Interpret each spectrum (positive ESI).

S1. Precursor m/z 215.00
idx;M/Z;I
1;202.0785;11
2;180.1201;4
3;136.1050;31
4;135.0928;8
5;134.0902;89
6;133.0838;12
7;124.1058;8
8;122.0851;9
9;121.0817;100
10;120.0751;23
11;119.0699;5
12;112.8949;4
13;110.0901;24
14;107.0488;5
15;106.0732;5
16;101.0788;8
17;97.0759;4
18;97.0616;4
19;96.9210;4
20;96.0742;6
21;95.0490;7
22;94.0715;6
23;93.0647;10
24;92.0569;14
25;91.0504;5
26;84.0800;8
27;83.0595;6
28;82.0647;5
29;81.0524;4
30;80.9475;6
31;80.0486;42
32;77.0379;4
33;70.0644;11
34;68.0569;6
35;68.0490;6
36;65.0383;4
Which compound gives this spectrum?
Reads as inorganic or metal-containing ion. A better scan would help confirm this. Confidence 0.78. Observed at 0.7 min.

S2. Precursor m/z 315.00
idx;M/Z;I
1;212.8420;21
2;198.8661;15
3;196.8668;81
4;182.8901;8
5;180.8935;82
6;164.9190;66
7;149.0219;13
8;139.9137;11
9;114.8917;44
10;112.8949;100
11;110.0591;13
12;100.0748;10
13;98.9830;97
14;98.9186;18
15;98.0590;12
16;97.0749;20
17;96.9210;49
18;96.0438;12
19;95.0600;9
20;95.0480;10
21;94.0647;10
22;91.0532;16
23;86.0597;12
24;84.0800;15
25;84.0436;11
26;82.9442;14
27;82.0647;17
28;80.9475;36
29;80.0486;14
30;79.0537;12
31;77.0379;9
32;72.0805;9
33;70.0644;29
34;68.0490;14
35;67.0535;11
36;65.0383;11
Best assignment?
Reads as inorganic or metal-containing ion. A better scan would help confirm this. Confidence 0.78. Observed at 0.7 min.

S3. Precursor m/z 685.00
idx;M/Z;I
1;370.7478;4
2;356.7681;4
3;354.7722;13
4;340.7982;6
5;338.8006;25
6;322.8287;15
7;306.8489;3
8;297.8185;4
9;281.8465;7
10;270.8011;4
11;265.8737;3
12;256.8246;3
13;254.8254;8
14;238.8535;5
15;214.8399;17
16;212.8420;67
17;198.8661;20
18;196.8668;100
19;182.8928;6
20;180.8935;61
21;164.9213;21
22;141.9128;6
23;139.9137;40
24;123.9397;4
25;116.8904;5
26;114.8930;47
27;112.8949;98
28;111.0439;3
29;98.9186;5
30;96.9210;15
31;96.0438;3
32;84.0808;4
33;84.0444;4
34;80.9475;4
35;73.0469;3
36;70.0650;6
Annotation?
Reads as inorganic or metal-containing ion. Confidence 0.80. Observed at 0.7 min.

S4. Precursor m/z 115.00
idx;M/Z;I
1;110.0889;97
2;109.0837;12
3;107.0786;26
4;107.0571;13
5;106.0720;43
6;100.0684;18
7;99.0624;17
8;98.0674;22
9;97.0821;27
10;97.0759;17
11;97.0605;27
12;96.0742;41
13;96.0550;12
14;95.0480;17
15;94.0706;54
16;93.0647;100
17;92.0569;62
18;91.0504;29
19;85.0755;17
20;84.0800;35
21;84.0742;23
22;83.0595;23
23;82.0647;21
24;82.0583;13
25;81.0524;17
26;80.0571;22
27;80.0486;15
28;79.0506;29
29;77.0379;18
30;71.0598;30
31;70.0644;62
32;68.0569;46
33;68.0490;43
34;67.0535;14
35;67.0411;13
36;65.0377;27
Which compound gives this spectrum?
Reads as inorganic or metal-containing ion. A better scan would help confirm this. Confidence 0.78. Observed at 0.7 min.

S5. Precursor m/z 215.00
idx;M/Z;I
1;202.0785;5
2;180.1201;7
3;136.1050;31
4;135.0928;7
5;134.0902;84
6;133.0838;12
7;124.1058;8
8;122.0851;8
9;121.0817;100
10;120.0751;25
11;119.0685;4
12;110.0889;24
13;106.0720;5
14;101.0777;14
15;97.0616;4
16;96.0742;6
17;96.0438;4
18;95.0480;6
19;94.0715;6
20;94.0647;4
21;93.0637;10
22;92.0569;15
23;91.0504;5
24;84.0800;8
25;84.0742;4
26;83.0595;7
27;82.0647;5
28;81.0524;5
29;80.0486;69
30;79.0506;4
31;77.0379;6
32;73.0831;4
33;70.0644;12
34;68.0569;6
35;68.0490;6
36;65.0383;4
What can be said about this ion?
Reads as inorganic or metal-containing ion. A better scan would help confirm this. Confidence 0.78. Observed at 0.7 min.

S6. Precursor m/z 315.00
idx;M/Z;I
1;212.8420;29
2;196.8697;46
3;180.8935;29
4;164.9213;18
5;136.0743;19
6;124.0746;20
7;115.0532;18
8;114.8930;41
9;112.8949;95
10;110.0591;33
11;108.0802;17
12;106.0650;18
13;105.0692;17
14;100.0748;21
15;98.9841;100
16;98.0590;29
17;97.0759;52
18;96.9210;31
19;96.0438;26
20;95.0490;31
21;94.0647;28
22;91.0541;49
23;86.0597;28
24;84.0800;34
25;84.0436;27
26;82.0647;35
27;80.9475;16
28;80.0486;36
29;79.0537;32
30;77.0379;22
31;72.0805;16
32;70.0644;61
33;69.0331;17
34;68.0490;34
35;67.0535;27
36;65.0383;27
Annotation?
Reads as inorganic or metal-containing ion. A better scan would help confirm this. Confidence 0.78. Observed at 0.7 min.

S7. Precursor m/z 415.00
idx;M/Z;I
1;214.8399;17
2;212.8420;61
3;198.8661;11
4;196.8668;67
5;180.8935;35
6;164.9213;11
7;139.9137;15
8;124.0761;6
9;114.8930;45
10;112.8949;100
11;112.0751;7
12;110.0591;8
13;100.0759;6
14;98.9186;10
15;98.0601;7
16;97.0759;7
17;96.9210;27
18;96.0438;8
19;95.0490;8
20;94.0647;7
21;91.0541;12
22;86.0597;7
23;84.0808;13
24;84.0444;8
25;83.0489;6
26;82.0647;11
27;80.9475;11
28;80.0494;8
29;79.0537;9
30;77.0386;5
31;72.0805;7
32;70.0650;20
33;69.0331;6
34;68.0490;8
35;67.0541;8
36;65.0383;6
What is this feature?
Reads as inorganic or metal-containing ion. A better scan would help confirm this. Confidence 0.78. Observed at 0.7 min.

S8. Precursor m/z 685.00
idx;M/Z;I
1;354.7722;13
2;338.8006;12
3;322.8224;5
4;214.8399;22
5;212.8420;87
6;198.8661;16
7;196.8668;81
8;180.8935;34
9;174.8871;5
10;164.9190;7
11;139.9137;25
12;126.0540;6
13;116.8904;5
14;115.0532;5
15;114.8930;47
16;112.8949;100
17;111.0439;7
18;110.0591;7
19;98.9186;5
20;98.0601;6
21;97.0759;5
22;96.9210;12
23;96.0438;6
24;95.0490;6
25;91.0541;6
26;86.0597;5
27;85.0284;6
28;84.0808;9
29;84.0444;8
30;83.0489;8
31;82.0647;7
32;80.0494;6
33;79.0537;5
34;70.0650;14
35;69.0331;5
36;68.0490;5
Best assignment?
Reads as inorganic or metal-containing ion. Confidence 0.80. Observed at 0.7 min.

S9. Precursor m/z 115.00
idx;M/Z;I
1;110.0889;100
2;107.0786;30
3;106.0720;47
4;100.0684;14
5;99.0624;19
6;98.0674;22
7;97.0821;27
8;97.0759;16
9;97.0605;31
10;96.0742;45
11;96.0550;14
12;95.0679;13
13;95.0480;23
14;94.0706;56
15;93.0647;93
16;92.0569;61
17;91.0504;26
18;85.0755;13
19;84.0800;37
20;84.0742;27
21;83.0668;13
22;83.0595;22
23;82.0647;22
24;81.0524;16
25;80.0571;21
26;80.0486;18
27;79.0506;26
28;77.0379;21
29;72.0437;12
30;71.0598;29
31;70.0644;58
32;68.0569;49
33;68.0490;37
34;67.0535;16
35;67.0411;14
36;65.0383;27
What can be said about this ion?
Reads as inorganic or metal-containing ion. A better scan would help confirm this. Confidence 0.78. Observed at 0.7 min.

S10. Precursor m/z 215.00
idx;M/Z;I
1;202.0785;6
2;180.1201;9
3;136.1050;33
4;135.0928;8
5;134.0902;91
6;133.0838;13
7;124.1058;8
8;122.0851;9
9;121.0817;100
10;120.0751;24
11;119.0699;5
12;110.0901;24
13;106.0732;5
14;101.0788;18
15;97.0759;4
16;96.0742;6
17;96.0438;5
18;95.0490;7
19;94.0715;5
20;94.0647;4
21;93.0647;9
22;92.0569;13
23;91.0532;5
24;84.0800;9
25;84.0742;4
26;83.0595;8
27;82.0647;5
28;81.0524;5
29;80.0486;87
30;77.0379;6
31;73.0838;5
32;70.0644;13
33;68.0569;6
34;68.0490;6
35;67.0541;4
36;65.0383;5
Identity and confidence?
Reads as inorganic or metal-containing ion. A better scan would help confirm this. Confidence 0.78. Observed at 0.7 min.

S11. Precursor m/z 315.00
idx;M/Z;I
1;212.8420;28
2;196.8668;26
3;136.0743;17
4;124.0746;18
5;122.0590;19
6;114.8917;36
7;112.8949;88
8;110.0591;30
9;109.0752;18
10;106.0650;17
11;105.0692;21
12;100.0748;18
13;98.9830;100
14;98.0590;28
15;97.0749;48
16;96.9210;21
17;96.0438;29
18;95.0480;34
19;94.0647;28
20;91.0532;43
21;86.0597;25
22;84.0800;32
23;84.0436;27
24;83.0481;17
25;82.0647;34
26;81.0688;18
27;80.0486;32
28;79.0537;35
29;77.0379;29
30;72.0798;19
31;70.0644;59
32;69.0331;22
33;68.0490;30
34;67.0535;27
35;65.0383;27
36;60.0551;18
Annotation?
Reads as inorganic or metal-containing ion. A better scan would help confirm this. Confidence 0.78. Observed at 0.7 min.

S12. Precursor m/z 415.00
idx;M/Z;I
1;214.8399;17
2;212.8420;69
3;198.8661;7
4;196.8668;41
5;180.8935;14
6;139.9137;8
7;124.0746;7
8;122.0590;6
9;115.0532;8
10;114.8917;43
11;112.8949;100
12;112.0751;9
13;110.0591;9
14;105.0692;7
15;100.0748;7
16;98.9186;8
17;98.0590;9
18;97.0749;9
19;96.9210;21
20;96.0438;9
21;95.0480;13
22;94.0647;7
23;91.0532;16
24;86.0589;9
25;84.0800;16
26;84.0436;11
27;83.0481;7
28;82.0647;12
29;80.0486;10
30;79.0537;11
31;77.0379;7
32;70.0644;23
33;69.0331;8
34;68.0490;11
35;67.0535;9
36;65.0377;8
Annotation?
Reads as inorganic or metal-containing ion. A better scan would help confirm this. Confidence 0.78. Observed at 0.7 min.

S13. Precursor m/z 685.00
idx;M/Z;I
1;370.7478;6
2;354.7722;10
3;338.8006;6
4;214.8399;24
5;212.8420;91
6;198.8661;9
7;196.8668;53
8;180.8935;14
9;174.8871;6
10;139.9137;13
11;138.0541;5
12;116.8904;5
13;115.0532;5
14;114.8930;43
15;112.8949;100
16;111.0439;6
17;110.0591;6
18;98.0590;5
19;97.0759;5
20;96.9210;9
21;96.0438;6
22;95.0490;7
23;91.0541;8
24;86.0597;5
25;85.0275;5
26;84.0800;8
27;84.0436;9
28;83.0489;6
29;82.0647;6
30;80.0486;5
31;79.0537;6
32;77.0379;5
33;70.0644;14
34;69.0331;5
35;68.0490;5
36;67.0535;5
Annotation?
Reads as inorganic or metal-containing ion. A better scan would help confirm this. Confidence 0.78. Observed at 0.7 min.

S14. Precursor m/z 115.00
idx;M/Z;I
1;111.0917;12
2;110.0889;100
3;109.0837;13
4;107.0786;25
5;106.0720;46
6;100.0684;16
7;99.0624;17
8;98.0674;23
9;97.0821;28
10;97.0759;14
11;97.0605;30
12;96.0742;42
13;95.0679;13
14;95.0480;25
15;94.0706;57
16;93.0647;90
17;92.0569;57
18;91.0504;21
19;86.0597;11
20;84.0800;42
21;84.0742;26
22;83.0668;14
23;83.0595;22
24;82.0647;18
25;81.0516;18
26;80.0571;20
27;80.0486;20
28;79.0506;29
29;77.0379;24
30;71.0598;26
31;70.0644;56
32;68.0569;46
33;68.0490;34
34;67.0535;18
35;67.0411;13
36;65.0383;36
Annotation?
Reads as inorganic or metal-containing ion. A better scan would help confirm this. Confidence 0.78. Observed at 0.7 min.

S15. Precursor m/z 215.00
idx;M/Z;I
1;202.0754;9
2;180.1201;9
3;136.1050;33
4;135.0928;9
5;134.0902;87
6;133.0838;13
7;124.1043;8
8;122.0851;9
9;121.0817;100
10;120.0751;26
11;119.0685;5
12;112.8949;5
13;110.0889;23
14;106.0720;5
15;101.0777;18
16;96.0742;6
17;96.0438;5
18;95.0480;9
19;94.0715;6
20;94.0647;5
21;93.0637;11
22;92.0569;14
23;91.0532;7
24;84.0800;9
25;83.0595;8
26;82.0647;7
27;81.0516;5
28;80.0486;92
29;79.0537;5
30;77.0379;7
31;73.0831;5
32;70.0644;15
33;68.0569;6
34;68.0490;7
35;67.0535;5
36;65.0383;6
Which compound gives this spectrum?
Reads as inorganic or metal-containing ion. A better scan would help confirm this. Confidence 0.78. Observed at 0.7 min.

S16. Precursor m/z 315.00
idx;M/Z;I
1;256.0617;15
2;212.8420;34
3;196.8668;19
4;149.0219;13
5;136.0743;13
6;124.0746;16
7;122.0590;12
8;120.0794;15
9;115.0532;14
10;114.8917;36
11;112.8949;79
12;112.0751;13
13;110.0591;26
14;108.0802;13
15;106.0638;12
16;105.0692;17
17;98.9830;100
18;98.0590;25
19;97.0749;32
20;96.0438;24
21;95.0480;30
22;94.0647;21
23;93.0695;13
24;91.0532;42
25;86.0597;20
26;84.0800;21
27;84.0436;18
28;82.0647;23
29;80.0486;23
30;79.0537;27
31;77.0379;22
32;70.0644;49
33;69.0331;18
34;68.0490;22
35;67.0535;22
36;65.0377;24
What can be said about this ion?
Reads as inorganic or metal-containing ion. A better scan would help confirm this. Confidence 0.78. Observed at 0.7 min.

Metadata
Species named by the depositors: Water
Preparation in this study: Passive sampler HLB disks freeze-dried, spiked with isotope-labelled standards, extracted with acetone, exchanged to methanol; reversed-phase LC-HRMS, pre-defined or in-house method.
Material: drinking water passive sampler extract
Method: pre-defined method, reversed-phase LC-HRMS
